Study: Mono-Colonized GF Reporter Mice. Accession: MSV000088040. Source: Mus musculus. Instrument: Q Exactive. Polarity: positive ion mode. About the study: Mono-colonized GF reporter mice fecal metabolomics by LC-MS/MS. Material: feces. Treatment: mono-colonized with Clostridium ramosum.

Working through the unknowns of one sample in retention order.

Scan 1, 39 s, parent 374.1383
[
259.074 = 22 [C10H15N2O4S+],
229.118 = 12 [C10H17N2O4+],
201.124 = 96 [C9H17N2O3+],
195.077 = 36 [C9H11N2O3+],
183.114 = 7 [C9H15N2O2+],
178.050 = 9 [C9H8NO3+],
167.082 = 45 [C8H11N2O2+],
155.118 = 9 [C8H15N2O+],
148.061 = 27 [C5H10NO4+],
143.118 = 13 [C7H15N2O+],
139.087 = 12 [C7H11N2O+],
130.050 = 9 [C5H8NO3+],
129.103 = 7 [C6H13N2O+],
117.074 = 6,
116.071 = 100 [C5H10NO2+],
102.055 = 9 [C4H8NO2+],
86.097 = 82 [C5H12N+],
84.081 = 14 [C5H10N+],
84.045 = 14 [C4H6NO+],
72.081 = 9 [C4H10N+],
70.065 = 30 [C4H8N+],
56.050 = 12 [C3H6N+]
]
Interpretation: C15H24N3O6S+; most likely C15H23N3O6S as [M+H]+. No structure assigned.
Chance of each structure for C15H23N3O6S [M+H]+: CS(=O)CCC(NC(=O)C1CCC(=O)N1)C(=O)N1CCCC1C(=O)O (in silico) (10%); something else (90%)

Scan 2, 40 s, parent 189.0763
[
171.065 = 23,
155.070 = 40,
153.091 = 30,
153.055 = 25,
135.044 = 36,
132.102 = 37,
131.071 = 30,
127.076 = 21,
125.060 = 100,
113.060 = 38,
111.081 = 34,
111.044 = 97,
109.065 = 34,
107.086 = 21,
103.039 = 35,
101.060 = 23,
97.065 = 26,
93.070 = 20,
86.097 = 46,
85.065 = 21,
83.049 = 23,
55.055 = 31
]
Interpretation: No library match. No formula scored well. Mass differences fit H2O to 171.065, 2 H2O to 153.055, 3 H2O to 135.044, CH2O2 + H2O to 125.060. Low-mass fragments fit 171.065 C8H11O4+, 155.070 C8H11O3+, 131.071 C6H11O3+, 127.076 C7H11O2+, 125.060 C7H9O2+, 113.060 C6H9O2+, 111.081 C7H11O+, 111.044 C6H7O2+, 109.065 C7H9O+, 103.039 C4H7O3+, 101.060 C5H9O2+, 97.065 C6H9O+, 85.065 C5H9O+, 83.049 C5H7O+, 55.055 C4H7+.

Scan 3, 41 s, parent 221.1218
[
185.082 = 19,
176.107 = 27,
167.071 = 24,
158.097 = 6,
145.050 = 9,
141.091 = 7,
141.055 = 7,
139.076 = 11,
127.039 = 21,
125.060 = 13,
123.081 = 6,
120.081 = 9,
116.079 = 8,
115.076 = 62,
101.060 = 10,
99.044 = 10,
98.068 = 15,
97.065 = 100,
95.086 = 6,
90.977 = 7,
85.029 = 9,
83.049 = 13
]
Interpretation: Tentative composition C9H18NO5+. What was isolated is the M+1 isotope of that ion.

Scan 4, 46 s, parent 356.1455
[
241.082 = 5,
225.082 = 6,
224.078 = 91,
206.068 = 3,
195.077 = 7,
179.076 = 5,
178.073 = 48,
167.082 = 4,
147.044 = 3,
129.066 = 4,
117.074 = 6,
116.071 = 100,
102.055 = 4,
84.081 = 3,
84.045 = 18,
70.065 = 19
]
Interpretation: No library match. No formula scored well. Low-mass fragments fit 116.071 C5H10NO2+, 84.045 C4H6NO+, 70.065 C4H8N+. Commonly read as 84.045 (glutamate or glutamine fragment), 70.065 (proline immonium), though other structures fit.

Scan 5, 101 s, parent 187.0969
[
169.086 = 9 [C9H13O3+ loss of H2O],
163.940 = 4,
141.091 = 6 [C8H13O2+ loss of CH2O2],
127.076 = 8 [C7H11O2+ loss of C2H4O2],
124.084 = 4,
123.081 = 28,
111.044 = 15 [C6H7O2+ loss of C3H8O2],
110.068 = 8,
109.065 = 100 [C7H9O+ loss of C2H6O3],
81.070 = 31 [C6H9+],
79.054 = 4,
55.935 = 3
]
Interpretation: C9H15O4+; most likely C9H14O4 as [M+H]+. No structure assigned.

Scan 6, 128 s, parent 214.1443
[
179.107 = 24 [C11H15O2+ loss of H2O + NH3],
169.086 = 100 [C9H13O3+ loss of C2H7N],
153.055 = 14,
151.076 = 18 [C9H11O2+ loss of C2H9NO],
137.097 = 27,
137.060 = 12 [C8H9O2+ loss of C3H11NO],
133.101 = 26 [C10H13+ loss of CH7NO3],
127.076 = 22 [C7H11O2+ loss of C4H9NO],
123.081 = 36,
119.086 = 11 [C9H11+ loss of C2H9NO3],
111.081 = 13 [C7H11O+],
111.044 = 23 [C6H7O2+],
109.101 = 14 [C8H13+],
109.065 = 35 [C7H9O+],
107.086 = 22 [C8H11+],
101.060 = 15 [C5H9O2+],
99.044 = 26 [C5H7O2+],
97.065 = 29 [C6H9O+],
95.086 = 16 [C7H11+],
95.049 = 13 [C6H7O+],
93.070 = 16 [C7H9+],
88.076 = 11
]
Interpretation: C11H20NO3+; most likely C11H16O3 as [M+NH4]+. No structure assigned.

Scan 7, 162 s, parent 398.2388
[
267.121 = 28,
131.071 = 17 [C6H11O3+],
125.060 = 31 [C7H9O2+],
123.081 = 50,
123.042 = 18,
115.076 = 23 [C6H11O2+],
113.060 = 30 [C6H9O2+],
111.081 = 29 [C7H11O+],
101.060 = 73 [C5H9O2+],
99.044 = 64 [C5H7O2+],
97.065 = 100 [C6H9O+],
95.086 = 21 [C7H11+],
85.065 = 15 [C5H9O+],
85.029 = 34 [C4H5O2+],
83.049 = 22 [C5H7O+],
73.065 = 23 [C4H9O+],
71.049 = 29 [C4H7O+],
69.070 = 17 [C5H9+],
67.055 = 17 [C5H7+],
59.050 = 29 [C3H7O+],
57.034 = 31 [C3H5O+],
55.055 = 32 [C4H7+]
]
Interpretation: C17H36NO9+; most likely C17H32O9 as [M+NH4]+. No structure assigned.

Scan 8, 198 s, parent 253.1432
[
253.142 = 10 [precursor],
235.132 = 12,
195.102 = 22 [C11H15O3+ loss of C3H6O],
193.123 = 15 [C12H17O2+ loss of C2H4O2],
179.107 = 8 [C11H15O2+ loss of C3H6O2],
177.091 = 11 [C11H13O2+ loss of C3H8O2],
175.112 = 10 [C12H15O+ loss of C2H6O3],
153.091 = 23 [C9H13O2+],
151.112 = 10 [C10H15O+],
149.096 = 8 [C10H13O+],
137.096 = 25,
137.060 = 9 [C8H9O2+],
135.081 = 13 [C9H11O+],
123.081 = 100,
121.101 = 10,
113.060 = 15 [C6H9O2+],
111.081 = 17 [C7H11O+],
109.101 = 12 [C8H13+],
107.086 = 16 [C8H11+],
97.065 = 11 [C6H9O+],
95.086 = 12 [C7H11+],
85.029 = 7 [C4H5O2+]
]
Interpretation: Ion formula C14H21O4+; adduct and structure open. A better scan would help confirm this.

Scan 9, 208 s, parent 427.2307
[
427.230 = 75 [precursor],
295.151 = 34 [C14H24NaO5+],
255.120 = 59 [C11H20NaO5+],
223.094 = 39 [C10H16NaO4+],
195.099 = 29 [C9H16NaO3+],
183.063 = 62 [C7H12NaO4+],
181.084 = 62 [C8H14NaO3+],
179.105 = 31 [C9H16NaO2+],
169.086 = 22 [C9H13O3+],
138.066 = 15,
137.058 = 23 [C6H10NaO2+],
123.081 = 66,
123.042 = 100 [C5H8NaO2+],
121.101 = 19,
115.076 = 23 [C6H11O2+],
113.060 = 32 [C6H9O2+],
111.081 = 23 [C7H11O+],
109.065 = 25 [C7H9O+],
99.044 = 27 [C5H7O2+],
97.065 = 45 [C6H9O+],
95.086 = 19 [C7H11+],
74.097 = 18
]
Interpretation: C20H36NaO8+; most likely C20H36O8 as [M+Na]+. No structure assigned.

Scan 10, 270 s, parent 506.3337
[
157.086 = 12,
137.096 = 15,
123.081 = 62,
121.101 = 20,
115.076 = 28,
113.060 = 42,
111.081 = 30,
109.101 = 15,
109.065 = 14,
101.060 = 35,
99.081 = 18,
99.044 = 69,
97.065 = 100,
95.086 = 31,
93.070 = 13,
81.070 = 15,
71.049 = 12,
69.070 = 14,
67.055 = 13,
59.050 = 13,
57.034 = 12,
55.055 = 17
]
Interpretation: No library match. Formula candidates: C25H48NO9+ 0.31. Low-mass fragments fit 157.086 C8H13O3+, 115.076 C6H11O2+, 113.060 C6H9O2+, 111.081 C7H11O+, 109.101 C8H13+, 109.065 C7H9O+, 101.060 C5H9O2+, 99.081 C6H11O+, 99.044 C5H7O2+, 97.065 C6H9O+, 95.086 C7H11+, 93.070 C7H9+, 81.070 C6H9+, 71.049 C4H7O+, 69.070 C5H9+, 67.055 C5H7+, 59.050 C3H7O+, 57.034 C3H5O+, 55.055 C4H7+.

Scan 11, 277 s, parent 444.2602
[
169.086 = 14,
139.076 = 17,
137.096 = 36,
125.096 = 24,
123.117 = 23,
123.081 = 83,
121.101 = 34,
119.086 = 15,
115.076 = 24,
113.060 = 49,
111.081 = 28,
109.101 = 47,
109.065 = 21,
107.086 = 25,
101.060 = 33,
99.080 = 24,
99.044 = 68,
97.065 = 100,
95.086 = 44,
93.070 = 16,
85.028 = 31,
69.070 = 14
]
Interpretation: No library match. Formula candidates: C22H38NO8+ 0.57. Under C22H38NO8+: assigned ions: 169.086 C9H13O3+, 139.076 C8H11O2+, 125.096 C8H13O+, 123.117 C9H15+, 119.086 C9H11+, 115.076 C6H11O2+, 113.060 C6H9O2+, 111.081 C7H11O+, 109.101 C8H13+, 109.065 C7H9O+, 107.086 C8H11+, 101.060 C5H9O2+, 99.080 C6H11O+, 99.044 C5H7O2+, 97.065 C6H9O+, 95.086 C7H11+, 93.070 C7H9+, 85.028 C4H5O2+, 69.070 C5H9+.

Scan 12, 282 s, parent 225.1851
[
189.164 = 9 [C14H21+ loss of 2 H2O],
158.964 = 10,
150.136 = 14,
149.133 = 87 [C11H17+ loss of C3H8O2],
133.102 = 7,
123.117 = 10 [C9H15+],
123.081 = 8,
121.101 = 13,
119.086 = 14 [C9H11+],
109.101 = 35 [C8H13+],
109.065 = 5 [C7H9O+],
107.086 = 18 [C8H11+],
100.112 = 12,
95.086 = 11 [C7H11+],
93.070 = 7 [C7H9+],
91.054 = 5 [C7H7+],
90.977 = 100,
85.065 = 12 [C5H9O+],
83.086 = 11 [C6H11+],
81.070 = 5 [C6H9+],
69.070 = 11 [C5H9+],
67.055 = 4 [C5H7+]
]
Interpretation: C14H25O2+; most likely C14H24O2 as [M+H]+. No structure assigned.

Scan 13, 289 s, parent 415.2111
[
149.133 = 4,
137.096 = 5,
135.081 = 9 [C9H11O+],
125.096 = 4 [C8H13O+],
123.117 = 6 [C9H15+],
123.081 = 12,
121.102 = 4,
120.089 = 8,
119.086 = 100 [C9H11+],
113.060 = 8 [C6H9O2+],
111.081 = 6 [C7H11O+],
111.044 = 5 [C6H7O2+],
109.101 = 12 [C8H13+],
109.065 = 5 [C7H9O+],
107.086 = 5 [C8H11+],
101.060 = 4 [C5H9O2+],
99.081 = 4 [C6H11O+],
99.044 = 9 [C5H7O2+],
97.065 = 10 [C6H9O+],
95.086 = 8 [C7H11+],
83.086 = 4,
69.070 = 5 [C5H9+]
]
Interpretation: C24H31O6+; most likely C24H30O6 as [M+H]+. No structure assigned. A better scan would help confirm this.

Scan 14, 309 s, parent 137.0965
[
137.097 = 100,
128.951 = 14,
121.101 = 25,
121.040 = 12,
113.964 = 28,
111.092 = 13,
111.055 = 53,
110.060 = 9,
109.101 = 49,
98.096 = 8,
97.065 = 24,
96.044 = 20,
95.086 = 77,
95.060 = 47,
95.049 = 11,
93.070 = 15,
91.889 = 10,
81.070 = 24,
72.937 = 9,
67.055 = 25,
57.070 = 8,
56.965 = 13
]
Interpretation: Tentative composition C9H13O+. This ion alone may not settle the call.

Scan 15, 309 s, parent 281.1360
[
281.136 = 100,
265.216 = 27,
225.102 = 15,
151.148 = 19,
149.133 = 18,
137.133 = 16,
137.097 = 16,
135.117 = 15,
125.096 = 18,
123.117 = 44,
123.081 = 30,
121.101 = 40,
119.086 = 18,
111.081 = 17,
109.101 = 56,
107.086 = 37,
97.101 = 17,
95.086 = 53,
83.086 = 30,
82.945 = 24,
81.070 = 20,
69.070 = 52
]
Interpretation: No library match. No formula scored well. Low-mass fragments fit 151.148 C11H19+, 149.133 C11H17+, 137.133 C10H17+, 135.117 C10H15+, 125.096 C8H13O+, 123.117 C9H15+, 119.086 C9H11+, 111.081 C7H11O+, 109.101 C8H13+, 107.086 C8H11+, 97.101 C7H13+, 95.086 C7H11+, 83.086 C6H11+, 81.070 C6H9+, 69.070 C5H9+.

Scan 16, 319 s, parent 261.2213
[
261.221 = 100 [precursor],
243.211 = 32 [C18H27+ loss of H2O],
169.086 = 25,
161.133 = 13 [C12H17+],
149.133 = 15 [C11H17+],
147.117 = 14 [C11H15+],
135.117 = 24 [C10H15+],
133.102 = 22 [C10H13+],
123.117 = 14 [C9H15+],
123.081 = 20,
121.101 = 38,
119.086 = 14 [C9H11+],
109.101 = 24 [C8H13+],
107.086 = 26 [C8H11+],
105.070 = 12 [C8H9+],
95.086 = 24 [C7H11+],
93.070 = 20 [C7H9+],
91.054 = 14 [C7H7+],
90.977 = 48,
81.070 = 36 [C6H9+],
80.948 = 19,
67.055 = 14 [C5H7+]
]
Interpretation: Ion formula C18H29O+; adduct and structure open.

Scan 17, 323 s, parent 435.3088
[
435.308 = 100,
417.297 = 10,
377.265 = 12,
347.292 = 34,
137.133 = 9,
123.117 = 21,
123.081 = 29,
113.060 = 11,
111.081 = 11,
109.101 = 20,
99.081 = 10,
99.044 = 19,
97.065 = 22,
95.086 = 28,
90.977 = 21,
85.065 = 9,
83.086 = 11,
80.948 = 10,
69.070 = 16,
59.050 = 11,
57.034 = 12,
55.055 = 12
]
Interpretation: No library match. Formula candidates: C24H44NaO5+ 0.22. Low-mass fragments fit 137.133 C10H17+, 123.117 C9H15+, 113.060 C6H9O2+, 111.081 C7H11O+, 109.101 C8H13+, 99.081 C6H11O+, 99.044 C5H7O2+, 97.065 C6H9O+, 95.086 C7H11+, 85.065 C5H9O+, 83.086 C6H11+, 69.070 C5H9+, 59.050 C3H7O+, 57.034 C3H5O+.

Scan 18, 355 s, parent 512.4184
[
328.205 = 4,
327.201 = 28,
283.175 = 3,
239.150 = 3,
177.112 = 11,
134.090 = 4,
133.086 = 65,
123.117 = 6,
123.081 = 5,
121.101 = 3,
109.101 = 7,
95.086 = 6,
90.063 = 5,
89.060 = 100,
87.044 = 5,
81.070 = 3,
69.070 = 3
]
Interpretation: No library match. No formula scored well. Low-mass fragments fit 133.086 C6H13O3+, 123.117 C9H15+, 109.101 C8H13+, 95.086 C7H11+, 89.060 C4H9O2+. Commonly read as 133.086 (polyethylene glycol unit), 89.060 (polyethylene glycol unit), though other structures fit.

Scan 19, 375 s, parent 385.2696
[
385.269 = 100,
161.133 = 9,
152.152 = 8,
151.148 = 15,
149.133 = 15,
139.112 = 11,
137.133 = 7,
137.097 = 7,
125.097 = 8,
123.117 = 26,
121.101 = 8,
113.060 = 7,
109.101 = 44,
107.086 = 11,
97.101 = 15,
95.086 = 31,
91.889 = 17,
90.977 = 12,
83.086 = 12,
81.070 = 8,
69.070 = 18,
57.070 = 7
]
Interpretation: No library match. No formula scored well. Low-mass fragments fit 161.133 C12H17+, 151.148 C11H19+, 149.133 C11H17+, 139.112 C9H15O+, 137.133 C10H17+, 125.097 C8H13O+, 123.117 C9H15+, 113.060 C6H9O2+, 109.101 C8H13+, 107.086 C8H11+, 97.101 C7H13+, 95.086 C7H11+, 83.086 C6H11+, 81.070 C6H9+, 69.070 C5H9+, 57.070 C4H9+.

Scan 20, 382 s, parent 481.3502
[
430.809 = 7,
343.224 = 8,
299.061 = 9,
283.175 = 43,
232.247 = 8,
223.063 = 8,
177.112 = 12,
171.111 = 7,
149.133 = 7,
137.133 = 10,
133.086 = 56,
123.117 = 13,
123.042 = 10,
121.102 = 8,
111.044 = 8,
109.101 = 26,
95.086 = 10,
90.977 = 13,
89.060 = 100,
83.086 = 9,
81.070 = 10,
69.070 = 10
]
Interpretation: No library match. No formula scored well. Low-mass fragments fit 149.133 C11H17+, 137.133 C10H17+, 133.086 C6H13O3+, 123.117 C9H15+, 111.044 C6H7O2+, 109.101 C8H13+, 95.086 C7H11+, 89.060 C4H9O2+, 83.086 C6H11+, 81.070 C6H9+, 69.070 C5H9+. Commonly read as 133.086 (polyethylene glycol unit), 89.060 (polyethylene glycol unit), though other structures fit.

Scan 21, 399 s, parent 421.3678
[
333.277 = 10,
177.164 = 8 [C13H21+],
163.148 = 8 [C12H19+],
158.964 = 9,
149.133 = 12 [C11H17+],
127.112 = 100 [C8H15O+],
125.096 = 9 [C8H13O+],
123.117 = 21 [C9H15+],
123.081 = 12,
121.102 = 13,
113.060 = 7 [C6H9O2+],
111.081 = 7 [C7H11O+],
109.101 = 43 [C8H13+],
97.101 = 9 [C7H13+],
95.086 = 24 [C7H11+],
90.977 = 13,
83.086 = 17 [C6H11+],
81.070 = 11 [C6H9+],
80.948 = 13,
69.070 = 16 [C5H9+],
57.070 = 19 [C4H9+],
57.034 = 13 [C3H5O+]
]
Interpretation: C27H49O3+; most likely C27H48O3 as [M+H]+. No structure assigned.
Chance of each structure for C27H48O3 [M+H]+: Cholestane-3,5,6-triol, CC(C)CCCC(C)C1CCC2C3CC(O)C4(O)CC(O)CCC4(C)C3CCC12C (28%); CC(C)C(O)CCC(C)C1CCC2C3CCC4CC(O)(O)CCC4(C)C3CCC12C (6%); CC(CCCC(C)C(O)(O)O)C1CCC2C3CCC4CCCCC4(C)C3CCC12C (5%); CC(C)CCCC(C)C1CCC2C3CCC4(OO)CC(O)CCC4(C)C3CCC12C (3%); something else (58%)

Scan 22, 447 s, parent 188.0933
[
188.094 = 27 [precursor],
173.082 = 10,
165.077 = 12,
165.008 = 7,
161.082 = 7 [C8H9N4+ loss of HCN],
149.082 = 39 [C7H9N4+ loss of C2HN],
148.087 = 100 [C8H10N3+ loss of CN2],
147.079 = 28 [C8H9N3+•],
147.067 = 24 [C7H7N4+ loss of C2H3N],
146.998 = 6,
146.072 = 7 [C8H8N3+ loss of CH2N2],
124.087 = 7,
122.071 = 8 [C6H8N3+ loss of C3H2N2],
120.056 = 6 [C6H6N3+ loss of C3H4N2],
108.056 = 7,
107.060 = 68 [C6H7N2+ loss of C3H3N3],
106.053 = 27 [C6H6N2+•],
106.040 = 6 [C5H4N3+ loss of C4H6N2],
81.045 = 6 [C4H5N2+],
80.050 = 8 [C5H6N+],
67.029 = 30 [C3H3N2+],
66.034 = 17 [C4H4N+]
]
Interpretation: Tentative composition C9H10N5+. The call may need more than this one scan.

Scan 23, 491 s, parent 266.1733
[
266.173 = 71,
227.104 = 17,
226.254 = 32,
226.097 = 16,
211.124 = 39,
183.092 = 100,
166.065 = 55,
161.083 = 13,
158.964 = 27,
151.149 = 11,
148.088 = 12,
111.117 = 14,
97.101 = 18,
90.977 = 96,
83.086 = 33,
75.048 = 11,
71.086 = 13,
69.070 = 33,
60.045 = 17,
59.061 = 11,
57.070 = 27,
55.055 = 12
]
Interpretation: Ion formula C13H25NNaO3+; adduct and structure open. This ion alone may not settle the call. Much of the strong signal is not assigned to this ion.

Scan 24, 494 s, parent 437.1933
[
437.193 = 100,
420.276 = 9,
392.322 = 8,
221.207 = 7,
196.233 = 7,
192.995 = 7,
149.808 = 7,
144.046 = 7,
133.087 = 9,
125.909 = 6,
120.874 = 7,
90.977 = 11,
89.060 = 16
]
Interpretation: Tentative composition C24H30NaO6+. A better scan would help confirm this.
